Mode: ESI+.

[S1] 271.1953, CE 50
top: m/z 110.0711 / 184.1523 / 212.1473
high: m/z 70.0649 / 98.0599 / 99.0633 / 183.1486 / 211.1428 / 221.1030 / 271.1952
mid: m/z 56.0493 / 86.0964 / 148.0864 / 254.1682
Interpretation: Tentative composition C12H24N5O2+. The selected precursor is its M+1 isotope peak. Elutes at 197 s.

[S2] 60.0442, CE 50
top: m/z 60.0443 [C2H6NO+ precursor]
high: m/z 43.0177 [C2H3O+ (loss of NH3)]
mid: m/z 42.0337 [C2H4N+ (loss of H2O)]
low: m/z 44.0493 / 45.0573
Interpretation: Ion formula C2H6NO+; adduct and structure open. Class: Carboximidic acids and derivatives. May be an in-source fragment. Elutes at 197 s.

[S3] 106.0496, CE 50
top: m/z 60.0443 [C2H6NO+ (loss of CH2O2)]
mid: m/z 42.0337 [C2H4N+ (loss of CH2O2 + H2O)] / 60.0808 / 63.0063 / 88.0394 [C3H6NO2+ (loss of H2O)]
Interpretation: Tentatively SERINE, NC(CO)C(=O)O or a related isomer (C3H7NO3, [M+H]+). Class: Carboxylic acids and derivatives. Elutes at 195 s.
Ranked candidates for C3H7NO3 [M+H]+: SERINE, NC(CO)C(=O)O, p=42% | other, p=58%

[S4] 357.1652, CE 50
top: m/z 72.0807 [C4H10N+]
high: m/z 55.0540 [C4H7+] / 70.0648 [C4H8N+] / 97.0285 [C5H5O2+] / 150.0916 [C9H12NO+] / 166.0855 [C9H12NO2+ (loss of C7H13NO5)] / 168.1016 [C9H14NO2+ (loss of C7H11NO5)] / 212.0916 [C10H14NO4+ (loss of C6H11NO3)]
mid: m/z 71.0729 / 86.0963 [C5H12N+] / 112.0391 [C5H6NO2+] / 113.0236 [C5H5O3+] / 122.0966 [C8H12N+] / 194.0816 [C10H12NO3+ (loss of C6H13NO4)]
Interpretation: Tentative composition C16H25N2O7+. Elutes at 194 s.

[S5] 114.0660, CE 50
top: m/z 44.0494 [C2H6N+ (loss of C2H2N2O)] / 114.0661 [C4H8N3O+ precursor]
mid: m/z 86.0711 [C3H8N3+ (loss of CO)]
low: m/z 43.0290
Interpretation: [M+H]+ of C4H7N3O, probably Creatinine, CN1CC(=O)NC1=N. Elutes at 193 s.
Ranked candidates for C4H7N3O [M+H]+: Creatinine, CN1CC(=O)NC1=N, p=71% | other, p=29%

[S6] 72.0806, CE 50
top: m/z 55.0541 [C4H7+ (loss of NH3)] / 72.0807 [C4H10N+ precursor]
mid: m/z 57.0572
Interpretation: Ion formula C4H10N+; adduct and structure open. Elutes at 199 s.

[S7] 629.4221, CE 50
top: m/z 70.0650 [C4H8N+]
high: m/z 72.0808 [C4H10N+] / 169.1331 [C9H17N2O+] / 197.1275 [C10H17N2O2+]
mid: m/z 86.0963 [C5H12N+] / 94.9386 / 259.8636 / 481.4728
Interpretation: Tentative composition C30H57N6O8+. The call may need more than this one scan. Elutes at 194 s.

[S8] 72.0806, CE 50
top: m/z 72.0807 [C4H10N+ precursor]
high: m/z 55.0541 [C4H7+ (loss of NH3)]
mid: m/z 57.0572
Interpretation: Ion formula C4H10N+; adduct and structure open. Elutes at 194 s.

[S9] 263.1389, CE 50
top: m/z 56.0494 [C3H6N+] / 61.0105 / 70.0650 [C4H8N+ (loss of C10H11NO3)] / 104.0527
high: m/z 86.0963 [C5H12N+ (loss of C9H7NO3)]
mid: m/z 74.0598 [C3H8NO+ (loss of C11H11NO2)] / 116.0704 [C5H10NO2+ (loss of C9H9NO)] / 120.0806 [C8H10N+ (loss of C6H9NO3)] / 132.1019 [C6H14NO2+ (loss of C8H5NO)] / 169.1335 / 215.1390
low: m/z 69.0698 / 172.1156 / 217.1373
Interpretation: Tentative composition C14H19N2O3+. May be an in-source fragment. The spectrum may be mixed. Elutes at 194 s.

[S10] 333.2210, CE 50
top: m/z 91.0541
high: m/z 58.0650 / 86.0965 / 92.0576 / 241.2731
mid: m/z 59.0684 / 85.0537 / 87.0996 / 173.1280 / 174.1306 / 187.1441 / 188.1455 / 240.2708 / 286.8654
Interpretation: C15H30N3O5+; most likely C15H29N3O5 as [M+H]+. No structure assigned. The selected precursor is its M+1 isotope peak. The spectrum may be mixed. Elutes at 196 s.

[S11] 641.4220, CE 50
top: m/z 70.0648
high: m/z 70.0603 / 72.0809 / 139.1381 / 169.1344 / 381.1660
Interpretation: By mass alone: 72.0809 C4H10N+, 70.0648 C4H8N+. Commonly read as 70.0648 (proline immonium), though other structures fit. Elutes at 195 s.

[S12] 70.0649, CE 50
top: m/z 70.0650 [C4H8N+ precursor]
low: m/z 43.0541 [C3H7+ (loss of HCN)] / 68.0494
Interpretation: Ion formula C4H8N+; adduct and structure open. May be an in-source fragment. Elutes at 194 s.

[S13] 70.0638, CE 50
top: m/z 70.0650 [C4H8N+ precursor]
low: m/z 41.0384 [C3H5+ (loss of CH3N)] / 43.0541 [C3H7+ (loss of HCN)] / 68.0495
Interpretation: Tentative composition C4H8N+. Elutes at 194 s.

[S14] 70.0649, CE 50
top: m/z 70.0650 [C4H8N+ precursor]
low: m/z 41.0385 [C3H5+ (loss of CH3N)] / 43.0541 [C3H7+ (loss of HCN)] / 68.0492
Interpretation: Ion formula C4H8N+; adduct and structure open. May be an in-source fragment. Elutes at 199 s.

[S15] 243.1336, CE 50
top: m/z 84.0806 [C5H10N+ (loss of C6H9NO4)] / 86.0963 [C5H12N+ (loss of C6H7NO4)] / 226.1628
high: m/z 70.0651 [C4H8N+ (loss of C7H11NO4)] / 84.0442 [C4H6NO+ (loss of C7H13NO3)] / 85.0394 [C3H5N2O+ (loss of C8H14O3)] / 85.0843 / 98.0599 [C5H8NO+ (loss of C6H11NO3)] / 98.0962 [C6H12N+ (loss of C5H7NO4)] / 113.1072 [C6H13N2+ (loss of C5H6O4)] / 141.1028 [C7H13N2O+ (loss of C4H6O3)] / 142.1055 / 153.1473 / 198.1679
Interpretation: C11H19N2O4+; most likely C11H18N2O4 as [M+H]+. No structure assigned. Class: Carboxylic acids and derivatives. The spectrum may be mixed. Elutes at 197 s.

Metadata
Organism or sample type: Escherichia coli
Mass spectrometer: Thermo Orbitrap Exploris 240
Run details: dose: 4x MIC; material: culture supernatant; strain: clinical isolate; time: 0 h
Data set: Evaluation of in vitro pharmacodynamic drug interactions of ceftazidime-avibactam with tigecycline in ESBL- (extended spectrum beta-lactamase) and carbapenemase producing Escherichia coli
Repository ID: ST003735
